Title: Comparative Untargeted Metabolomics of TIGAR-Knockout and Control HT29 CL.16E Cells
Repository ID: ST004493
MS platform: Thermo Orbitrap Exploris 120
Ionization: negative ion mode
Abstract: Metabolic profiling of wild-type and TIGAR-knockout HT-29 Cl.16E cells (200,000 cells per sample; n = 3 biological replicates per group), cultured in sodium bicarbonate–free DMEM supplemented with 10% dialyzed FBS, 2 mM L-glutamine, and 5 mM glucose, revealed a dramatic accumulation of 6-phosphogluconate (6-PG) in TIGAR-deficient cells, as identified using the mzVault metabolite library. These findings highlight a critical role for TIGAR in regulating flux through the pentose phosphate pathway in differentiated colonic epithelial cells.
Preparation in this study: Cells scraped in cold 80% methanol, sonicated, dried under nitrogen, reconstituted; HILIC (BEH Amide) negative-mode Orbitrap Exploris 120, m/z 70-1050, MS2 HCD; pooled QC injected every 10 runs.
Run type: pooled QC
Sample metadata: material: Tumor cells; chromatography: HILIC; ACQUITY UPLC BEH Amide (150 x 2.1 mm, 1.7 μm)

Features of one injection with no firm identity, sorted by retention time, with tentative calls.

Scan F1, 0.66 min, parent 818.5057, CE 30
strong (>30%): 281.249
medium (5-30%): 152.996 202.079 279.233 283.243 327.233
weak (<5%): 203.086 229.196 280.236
Ion formula probably C46H74O10P-.

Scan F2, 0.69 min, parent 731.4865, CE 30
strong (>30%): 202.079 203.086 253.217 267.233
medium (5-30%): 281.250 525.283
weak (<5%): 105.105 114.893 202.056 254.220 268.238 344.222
C39H72O10P-; most likely C39H73O10P as [M-H]-. No structure assigned. Likely class: Glycerophospholipids. Estimated probability 0.71.
Fragment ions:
253.217 C16H29O2-
267.233 C17H31O2-
525.283 C24H46O10P-

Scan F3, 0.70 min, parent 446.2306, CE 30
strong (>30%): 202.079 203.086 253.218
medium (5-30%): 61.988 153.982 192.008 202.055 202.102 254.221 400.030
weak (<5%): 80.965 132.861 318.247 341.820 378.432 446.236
Formula candidates: C21H37NO7P- (score 0.87, explains 62%). Assuming C21H37NO7P-: fragments: 253.218 C16H29O2-, 192.008 C5H7NO5P-.

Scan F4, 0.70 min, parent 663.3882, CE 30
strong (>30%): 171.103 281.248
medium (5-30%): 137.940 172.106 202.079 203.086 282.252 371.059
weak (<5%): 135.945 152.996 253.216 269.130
Ion formula probably C33H60O11P-.
Fragment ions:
152.996 C3H6O5P-
171.103 C9H15O3-
281.248 C18H33O2-

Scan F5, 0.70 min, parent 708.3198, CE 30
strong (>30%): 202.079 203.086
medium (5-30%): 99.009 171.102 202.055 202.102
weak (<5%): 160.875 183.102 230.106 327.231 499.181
No annotation.

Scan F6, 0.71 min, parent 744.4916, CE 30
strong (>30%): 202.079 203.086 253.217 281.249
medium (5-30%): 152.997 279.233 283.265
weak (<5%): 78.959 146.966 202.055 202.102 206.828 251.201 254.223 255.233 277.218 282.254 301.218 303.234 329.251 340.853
Ion formula probably C40H72O10P-.

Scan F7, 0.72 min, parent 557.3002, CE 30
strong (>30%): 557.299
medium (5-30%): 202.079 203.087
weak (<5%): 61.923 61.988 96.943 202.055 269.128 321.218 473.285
Formula candidates: C27H46N2O8P- (score 0.09, explains 82%).

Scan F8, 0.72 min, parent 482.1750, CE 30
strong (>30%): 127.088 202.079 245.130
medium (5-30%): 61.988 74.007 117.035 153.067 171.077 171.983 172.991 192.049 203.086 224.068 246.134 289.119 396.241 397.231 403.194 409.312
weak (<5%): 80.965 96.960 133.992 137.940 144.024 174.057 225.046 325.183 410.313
Ion formula probably C25H28N3O5S-. Estimated probability 0.56.
Fragment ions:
74.007 C2H4NS-
117.035 C8H5O-
127.088 C6H11N2O-
133.992 C3H4NO3S-
144.024 C4H6N3OS-
153.067 C7H9N2O2-
171.077 C7H11N2O3-
171.983 C6H4O4S-•
172.991 C6H5O4S-
192.049 C10H10NOS-
224.068 C9H10N3O4-
245.130 C14H17N2O2-
289.119 C15H17N2O4-
